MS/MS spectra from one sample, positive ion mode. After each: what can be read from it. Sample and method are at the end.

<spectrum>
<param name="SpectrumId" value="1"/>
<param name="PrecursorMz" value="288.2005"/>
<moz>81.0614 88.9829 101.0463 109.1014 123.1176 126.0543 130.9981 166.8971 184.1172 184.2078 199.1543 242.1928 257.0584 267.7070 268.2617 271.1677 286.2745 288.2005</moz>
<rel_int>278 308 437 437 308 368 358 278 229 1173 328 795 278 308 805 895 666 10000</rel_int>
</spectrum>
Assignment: Tentative composition C15H30NO2S+. This scan alone may not settle the call. Retention 371 s.

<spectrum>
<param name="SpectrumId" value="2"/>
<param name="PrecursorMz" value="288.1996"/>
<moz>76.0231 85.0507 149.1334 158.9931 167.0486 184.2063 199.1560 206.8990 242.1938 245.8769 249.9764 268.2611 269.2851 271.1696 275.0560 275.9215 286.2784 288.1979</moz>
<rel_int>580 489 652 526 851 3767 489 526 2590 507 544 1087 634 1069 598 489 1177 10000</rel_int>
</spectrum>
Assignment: Tentatively 2-undecyl-1,3-thiazolidine-4-carboxylic Acid, CCCCCCCCCCCC1NC(C(=O)O)CS1 or a related isomer (C15H29NO2S, [M+H]+). Retention 372 s.

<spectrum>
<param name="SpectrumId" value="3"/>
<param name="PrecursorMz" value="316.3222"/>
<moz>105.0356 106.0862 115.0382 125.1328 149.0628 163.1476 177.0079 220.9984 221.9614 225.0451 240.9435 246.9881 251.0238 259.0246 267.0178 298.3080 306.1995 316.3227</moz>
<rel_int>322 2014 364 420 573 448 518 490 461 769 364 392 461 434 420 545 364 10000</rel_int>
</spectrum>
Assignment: Tentative composition C19H42NO2+. Retention 376 s.

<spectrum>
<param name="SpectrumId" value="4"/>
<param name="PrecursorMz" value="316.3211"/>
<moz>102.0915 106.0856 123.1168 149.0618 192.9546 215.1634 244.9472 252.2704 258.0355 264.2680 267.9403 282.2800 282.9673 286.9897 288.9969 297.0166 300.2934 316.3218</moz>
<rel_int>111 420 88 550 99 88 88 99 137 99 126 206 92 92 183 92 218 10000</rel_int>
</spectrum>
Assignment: Tentative composition C19H42NO2+. Retention 378 s.

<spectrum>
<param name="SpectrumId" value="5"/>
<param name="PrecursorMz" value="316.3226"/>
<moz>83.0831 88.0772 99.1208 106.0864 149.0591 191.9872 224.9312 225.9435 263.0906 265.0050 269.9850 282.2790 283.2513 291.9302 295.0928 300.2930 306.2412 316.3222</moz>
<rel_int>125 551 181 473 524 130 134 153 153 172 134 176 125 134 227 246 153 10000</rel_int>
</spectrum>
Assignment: Ion formula C19H42NO2+; adduct and structure open. This scan alone may not settle the call. Retention 379 s.

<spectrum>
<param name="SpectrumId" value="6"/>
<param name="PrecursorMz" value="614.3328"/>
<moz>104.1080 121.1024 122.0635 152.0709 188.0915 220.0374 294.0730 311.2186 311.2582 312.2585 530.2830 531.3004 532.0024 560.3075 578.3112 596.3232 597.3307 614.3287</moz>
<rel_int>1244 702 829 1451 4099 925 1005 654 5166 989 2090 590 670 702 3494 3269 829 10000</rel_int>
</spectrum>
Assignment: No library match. No confident formula. Losses from the precursor: H2O to 596.3232, 2 H2O to 578.3112. Fragments with one fitting formula: 152.0709 C8H10NO2+, 104.1080 C5H14NO+. Retention 382 s.

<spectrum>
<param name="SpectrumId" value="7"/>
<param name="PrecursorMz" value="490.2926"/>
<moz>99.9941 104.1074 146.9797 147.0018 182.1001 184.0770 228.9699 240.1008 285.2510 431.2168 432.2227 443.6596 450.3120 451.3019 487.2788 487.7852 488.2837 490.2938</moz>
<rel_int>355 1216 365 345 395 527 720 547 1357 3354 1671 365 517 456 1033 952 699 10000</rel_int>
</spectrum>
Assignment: Probably LPC 14:0, C22H46NO7P, as [M+Na]+. Retention 382 s.

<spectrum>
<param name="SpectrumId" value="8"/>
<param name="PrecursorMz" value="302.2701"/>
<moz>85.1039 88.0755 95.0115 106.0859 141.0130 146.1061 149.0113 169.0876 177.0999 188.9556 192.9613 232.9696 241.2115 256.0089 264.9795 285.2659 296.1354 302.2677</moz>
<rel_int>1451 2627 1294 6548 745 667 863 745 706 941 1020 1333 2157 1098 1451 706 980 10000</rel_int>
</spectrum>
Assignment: Ion C17H36NO3+, likely [M+H]+ of C17H35NO3; structure open. Retention 387 s.

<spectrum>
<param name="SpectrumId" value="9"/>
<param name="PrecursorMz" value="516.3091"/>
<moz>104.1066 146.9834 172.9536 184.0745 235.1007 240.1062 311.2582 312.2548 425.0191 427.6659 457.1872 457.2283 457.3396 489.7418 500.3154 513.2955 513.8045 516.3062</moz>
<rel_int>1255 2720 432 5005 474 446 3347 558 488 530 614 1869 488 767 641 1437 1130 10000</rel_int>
<assignment>"C5H14NO+" "" "" "C5H15NO4P+" "" "" "C19H35O3+" "C18H34NO3+" "" "" "" "" "" "" "" "" "" "C26H47NO7P+ (precursor)"</assignment>
</spectrum>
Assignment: Probably LPC 18:4, C26H46NO7P, as [M+H]+. Retention 389 s.

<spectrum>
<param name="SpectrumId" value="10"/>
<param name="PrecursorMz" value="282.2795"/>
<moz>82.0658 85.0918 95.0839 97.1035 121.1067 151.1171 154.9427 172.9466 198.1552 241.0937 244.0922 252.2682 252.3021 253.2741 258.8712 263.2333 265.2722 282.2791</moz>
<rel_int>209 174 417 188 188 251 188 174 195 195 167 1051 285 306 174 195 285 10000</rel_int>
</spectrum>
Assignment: Ion C18H36NO+, likely [M+H]+ of C18H35NO; structure open. Retention 394 s.

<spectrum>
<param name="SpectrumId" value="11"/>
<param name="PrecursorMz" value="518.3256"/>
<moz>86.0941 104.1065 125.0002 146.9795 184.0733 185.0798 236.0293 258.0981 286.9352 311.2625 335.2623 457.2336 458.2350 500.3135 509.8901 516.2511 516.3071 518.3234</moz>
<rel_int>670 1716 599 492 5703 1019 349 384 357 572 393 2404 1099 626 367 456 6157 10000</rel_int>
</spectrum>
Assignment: Ion formula C26H49NO7P+; adduct and structure open. Retention 395 s.

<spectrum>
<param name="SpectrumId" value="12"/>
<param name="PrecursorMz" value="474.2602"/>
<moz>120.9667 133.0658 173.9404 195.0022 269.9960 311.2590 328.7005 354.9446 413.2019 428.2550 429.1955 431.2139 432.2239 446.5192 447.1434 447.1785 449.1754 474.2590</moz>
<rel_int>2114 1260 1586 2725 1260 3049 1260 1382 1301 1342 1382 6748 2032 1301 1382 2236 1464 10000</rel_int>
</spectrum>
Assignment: Tentative composition C21H42NNaO7P+. Retention 395 s.

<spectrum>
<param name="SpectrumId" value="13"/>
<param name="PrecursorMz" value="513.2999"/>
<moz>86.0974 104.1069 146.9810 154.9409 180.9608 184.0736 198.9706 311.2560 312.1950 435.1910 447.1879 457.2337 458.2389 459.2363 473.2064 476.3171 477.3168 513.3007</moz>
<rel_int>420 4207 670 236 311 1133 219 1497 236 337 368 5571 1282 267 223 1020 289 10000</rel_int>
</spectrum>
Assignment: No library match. No confident formula. Fragments with one fitting formula: 104.1069 C5H14NO+, 86.0974 C5H12N+. Retention 398 s.

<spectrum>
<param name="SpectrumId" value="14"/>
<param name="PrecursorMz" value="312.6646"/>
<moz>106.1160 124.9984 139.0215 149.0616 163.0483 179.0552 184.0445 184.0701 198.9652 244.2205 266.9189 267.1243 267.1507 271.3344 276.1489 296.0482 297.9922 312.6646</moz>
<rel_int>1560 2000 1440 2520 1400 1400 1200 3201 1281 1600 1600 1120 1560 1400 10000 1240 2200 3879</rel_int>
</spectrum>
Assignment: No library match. No confident formula. Retention 399 s.

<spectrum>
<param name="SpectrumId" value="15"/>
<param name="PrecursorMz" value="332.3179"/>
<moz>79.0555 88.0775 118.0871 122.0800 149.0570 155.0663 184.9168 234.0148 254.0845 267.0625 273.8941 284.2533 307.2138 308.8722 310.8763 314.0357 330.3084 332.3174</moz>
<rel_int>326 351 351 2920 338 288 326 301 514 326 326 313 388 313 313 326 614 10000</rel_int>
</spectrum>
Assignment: Tentative composition C19H42NO3+. This scan alone may not settle the call. Retention 400 s.

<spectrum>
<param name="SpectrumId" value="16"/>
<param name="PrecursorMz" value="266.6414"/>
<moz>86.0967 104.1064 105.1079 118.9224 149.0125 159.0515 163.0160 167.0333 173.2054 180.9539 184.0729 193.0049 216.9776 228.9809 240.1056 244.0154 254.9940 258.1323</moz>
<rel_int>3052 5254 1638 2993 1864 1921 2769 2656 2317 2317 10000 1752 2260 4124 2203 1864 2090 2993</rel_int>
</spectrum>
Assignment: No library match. No confident formula. Retention 400 s.

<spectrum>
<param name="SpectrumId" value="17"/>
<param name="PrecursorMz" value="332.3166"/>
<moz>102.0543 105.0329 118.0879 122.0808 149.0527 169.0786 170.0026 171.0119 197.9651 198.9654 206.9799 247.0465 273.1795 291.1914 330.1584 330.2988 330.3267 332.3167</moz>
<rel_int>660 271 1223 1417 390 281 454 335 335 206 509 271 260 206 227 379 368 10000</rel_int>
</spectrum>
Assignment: Tentative composition C19H42NO3+. This scan alone may not settle the call. Retention 401 s.

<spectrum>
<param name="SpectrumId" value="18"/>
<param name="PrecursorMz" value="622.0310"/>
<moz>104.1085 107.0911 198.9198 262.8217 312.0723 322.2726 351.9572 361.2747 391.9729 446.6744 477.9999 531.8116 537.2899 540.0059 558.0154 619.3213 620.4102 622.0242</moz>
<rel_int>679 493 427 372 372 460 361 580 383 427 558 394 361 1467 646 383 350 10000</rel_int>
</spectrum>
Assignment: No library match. No confident formula. Losses from the precursor: CH2O2 + H2O to 558.0154. Retention 401 s.

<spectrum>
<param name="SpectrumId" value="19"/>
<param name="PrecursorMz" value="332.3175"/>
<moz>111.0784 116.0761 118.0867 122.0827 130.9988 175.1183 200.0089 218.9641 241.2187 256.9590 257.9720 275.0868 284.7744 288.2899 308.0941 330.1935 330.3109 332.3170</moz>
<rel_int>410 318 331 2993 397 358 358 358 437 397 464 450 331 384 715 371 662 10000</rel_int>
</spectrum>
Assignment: Tentative composition C19H42NO3+. This scan alone may not settle the call. Retention 402 s.

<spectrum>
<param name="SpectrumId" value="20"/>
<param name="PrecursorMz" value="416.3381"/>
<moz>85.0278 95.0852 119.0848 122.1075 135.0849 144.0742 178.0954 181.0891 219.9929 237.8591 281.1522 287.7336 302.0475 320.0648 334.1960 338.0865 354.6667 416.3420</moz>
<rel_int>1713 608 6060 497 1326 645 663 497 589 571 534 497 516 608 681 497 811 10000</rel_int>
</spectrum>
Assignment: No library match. No confident formula. Fragments with one fitting formula: 95.0852 C7H11+, 85.0278 C4H5O2+. Retention 402 s.

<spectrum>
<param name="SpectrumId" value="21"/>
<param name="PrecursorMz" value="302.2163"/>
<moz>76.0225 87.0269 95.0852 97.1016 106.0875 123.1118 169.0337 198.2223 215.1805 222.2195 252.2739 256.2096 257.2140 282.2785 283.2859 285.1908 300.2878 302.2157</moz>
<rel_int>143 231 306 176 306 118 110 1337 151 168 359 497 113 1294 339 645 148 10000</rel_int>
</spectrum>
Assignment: Tentative composition C16H32NO2S+. Retention 403 s.

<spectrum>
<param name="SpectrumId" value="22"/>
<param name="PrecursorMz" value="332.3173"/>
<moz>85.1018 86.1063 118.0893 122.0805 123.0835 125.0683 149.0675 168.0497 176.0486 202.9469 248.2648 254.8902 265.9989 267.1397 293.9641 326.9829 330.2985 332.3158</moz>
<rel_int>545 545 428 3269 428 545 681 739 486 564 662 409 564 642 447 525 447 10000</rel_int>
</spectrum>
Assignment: Tentative composition C19H42NO3+. This scan alone may not settle the call. Retention 403 s.

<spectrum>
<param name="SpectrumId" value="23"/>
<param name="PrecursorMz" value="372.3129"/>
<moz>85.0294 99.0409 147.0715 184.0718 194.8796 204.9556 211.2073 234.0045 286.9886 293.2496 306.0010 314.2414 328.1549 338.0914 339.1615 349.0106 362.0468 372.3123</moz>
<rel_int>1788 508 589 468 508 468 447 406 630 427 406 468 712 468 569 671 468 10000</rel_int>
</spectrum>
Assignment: Ion formula C21H42NO4+; adduct and structure open. This scan alone may not settle the call. Retention 404 s.

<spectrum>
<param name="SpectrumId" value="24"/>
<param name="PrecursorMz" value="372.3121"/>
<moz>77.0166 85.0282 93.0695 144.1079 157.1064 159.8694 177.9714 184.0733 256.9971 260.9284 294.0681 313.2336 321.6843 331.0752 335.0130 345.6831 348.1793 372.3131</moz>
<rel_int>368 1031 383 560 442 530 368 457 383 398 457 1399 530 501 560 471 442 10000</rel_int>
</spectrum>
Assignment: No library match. No confident formula. Fragments with one fitting formula: 93.0695 C7H9+, 85.0282 C4H5O2+. Retention 406 s.

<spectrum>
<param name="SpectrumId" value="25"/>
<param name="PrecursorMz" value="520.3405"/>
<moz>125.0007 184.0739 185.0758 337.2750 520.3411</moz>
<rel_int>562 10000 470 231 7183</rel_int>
<assignment>"C2H6O4P+" "C5H15NO4P+" "" "" "C26H51NO7P+ (precursor)"</assignment>
</spectrum>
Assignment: Ion C26H51NO7P+, likely [M+H]+ of C26H50NO7P; structure open. Retention 408 s.

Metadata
Sample origin: Mus musculus
Instrument: Bruker impact HD (Q-TOF)
Preparation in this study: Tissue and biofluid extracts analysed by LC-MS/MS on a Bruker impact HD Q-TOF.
Material: fetal intestine
Time: embryonic day 17.5
Treatment: saline (vehicle control)
Project: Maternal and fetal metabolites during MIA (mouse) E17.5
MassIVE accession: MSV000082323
